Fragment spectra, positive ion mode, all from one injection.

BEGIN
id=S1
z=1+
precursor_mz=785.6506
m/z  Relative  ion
184.051  100  C12H8O2+•
602.530  3
725.600  9
726.532  22
767.674  20
END
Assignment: Likely the lipid SM 40:2;O2 (C45H89N2O6P, [M+H]+). A better scan would help confirm this. (p = 0.79). RT 21.7 min.

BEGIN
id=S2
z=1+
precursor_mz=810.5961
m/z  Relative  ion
146.982  100  C2H5NaO4P+
184.073  5
467.254  5  C23H41NaO6P+
605.550  53  C39H73O4+
627.531  82  C39H72NaO4+
751.523  25  C41H77NaO8P+ (loss of C3H9N)
810.596  10  C44H86NNaO8P+ precursor
END
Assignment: Composition C44H86NNaO8P+; not identified further. A better scan would help confirm this. (p = 0.92). RT 21.8 min.

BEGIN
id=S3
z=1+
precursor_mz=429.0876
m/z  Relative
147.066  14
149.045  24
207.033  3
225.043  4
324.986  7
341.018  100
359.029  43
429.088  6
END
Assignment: Likely siloxane background ion. (p = 0.95). RT 21.6 min.

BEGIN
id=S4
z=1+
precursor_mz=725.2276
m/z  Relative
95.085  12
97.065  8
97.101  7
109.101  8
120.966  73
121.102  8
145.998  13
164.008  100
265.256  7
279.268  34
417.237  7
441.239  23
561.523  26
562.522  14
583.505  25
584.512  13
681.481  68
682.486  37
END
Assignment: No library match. Formula: undetermined. By mass alone: 109.101 C8H13+, 97.101 C7H13+, 97.065 C6H9O+, 95.085 C7H11+. RT 21.5 min.

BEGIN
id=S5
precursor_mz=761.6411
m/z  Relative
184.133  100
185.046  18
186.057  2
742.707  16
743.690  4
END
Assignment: A weak lead: SM 38:1;O2, C43H87N2O6P, [M+H]+. What was isolated is the M+2 isotope of that ion. (p = 0.59). RT 21.8 min.

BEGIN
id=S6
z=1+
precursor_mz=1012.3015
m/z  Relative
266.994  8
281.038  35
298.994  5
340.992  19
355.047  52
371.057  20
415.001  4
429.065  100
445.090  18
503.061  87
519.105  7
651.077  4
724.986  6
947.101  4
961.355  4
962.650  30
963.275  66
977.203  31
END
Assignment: Likely siloxane background ion. A better scan would help confirm this. (p = 0.93). RT 21.4 min.

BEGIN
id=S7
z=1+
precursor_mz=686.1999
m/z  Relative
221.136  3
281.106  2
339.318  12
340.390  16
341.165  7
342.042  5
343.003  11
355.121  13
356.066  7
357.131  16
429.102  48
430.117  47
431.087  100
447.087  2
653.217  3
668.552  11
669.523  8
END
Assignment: Likely siloxane background ion. A better scan would help confirm this. (p = 0.93). RT 21.7 min.

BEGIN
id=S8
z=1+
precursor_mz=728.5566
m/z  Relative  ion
337.274  25  C21H37O3+
390.397  2
392.268  100
392.934  3
587.509  2
710.564  13
END
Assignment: Best ion formula, uncertain: C41H79NO7P+. Likely class: Glycerophospholipids. A better scan would help confirm this. (p = 0.88). RT 21.9 min.

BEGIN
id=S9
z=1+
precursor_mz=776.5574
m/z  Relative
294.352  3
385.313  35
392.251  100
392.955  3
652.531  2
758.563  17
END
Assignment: Likely the lipid PE 40:5 (C45H80NO8P, [M+H-H2O]+). (p = 0.72). RT 21.3 min.

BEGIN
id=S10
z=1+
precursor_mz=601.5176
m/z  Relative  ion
93.070  5  C7H9+
95.085  24  C7H11+
97.101  8  C7H13+
107.085  5  C8H11+
109.101  17  C8H13+
121.101  13  C9H13+
123.117  10  C9H15+
135.117  12  C10H15+
137.133  6  C10H17+
149.133  8  C11H17+
163.148  5  C12H19+
245.227  5  C18H29+
247.242  5  C18H31+
263.237  14  C18H31O+
265.253  8  C18H33O+
527.483  10  C36H63O2+ (loss of C3H6O2)
545.493  16  C36H65O3+ (loss of C3H4O)
601.519  100  C39H69O4+ precursor
END
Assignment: Best ion formula, uncertain: C39H69O4+. (p = 0.85). RT 22.3 min.

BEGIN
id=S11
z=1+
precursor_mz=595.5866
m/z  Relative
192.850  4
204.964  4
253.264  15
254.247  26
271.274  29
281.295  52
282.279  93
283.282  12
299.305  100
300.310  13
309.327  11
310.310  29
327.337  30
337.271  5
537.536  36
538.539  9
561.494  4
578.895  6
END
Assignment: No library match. Tentative formulas, best first: C36H75N4O2+, score 0.31. RT 21.2 min.

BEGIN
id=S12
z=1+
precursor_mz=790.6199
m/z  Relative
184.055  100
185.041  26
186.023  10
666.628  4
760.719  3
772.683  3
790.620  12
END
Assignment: Best ion formula, uncertain: C44H87NO8P+. What was isolated is the M+2 isotope of that ion. RT 22.0 min.

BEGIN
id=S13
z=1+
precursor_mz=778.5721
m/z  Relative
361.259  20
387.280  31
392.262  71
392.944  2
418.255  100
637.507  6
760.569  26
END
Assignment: Composition C45H81NO7P+; not identified further. A better scan would help confirm this. RT 21.7 min.

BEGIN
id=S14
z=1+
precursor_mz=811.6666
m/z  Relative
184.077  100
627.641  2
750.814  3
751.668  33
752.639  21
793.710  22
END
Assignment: Best ion formula, uncertain: C47H92N2O6P+. A better scan would help confirm this. RT 22.3 min.

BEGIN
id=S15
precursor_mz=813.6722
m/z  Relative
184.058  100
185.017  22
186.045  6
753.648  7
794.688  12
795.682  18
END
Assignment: Best ion formula, uncertain: C47H92N2O6P+. What was isolated is the M+2 isotope of that ion. RT 22.0 min.

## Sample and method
Organism: Homo sapiens
Method: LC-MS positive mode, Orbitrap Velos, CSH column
Extract: modified Folch chloroform/methanol
Material: plasma
Project: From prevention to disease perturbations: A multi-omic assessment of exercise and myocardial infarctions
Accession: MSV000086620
